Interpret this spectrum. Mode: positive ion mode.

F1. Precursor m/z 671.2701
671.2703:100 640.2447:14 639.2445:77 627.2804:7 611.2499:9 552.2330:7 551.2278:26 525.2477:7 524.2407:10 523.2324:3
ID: Mass differences fit C2H4O2 to 611.2499. Formula candidates: C33H45ClN2NaO9+ (score 0.11, explains 94%). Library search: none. Elutes at 785 s.

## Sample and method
Sample metadata: run type: pooled QC
Project: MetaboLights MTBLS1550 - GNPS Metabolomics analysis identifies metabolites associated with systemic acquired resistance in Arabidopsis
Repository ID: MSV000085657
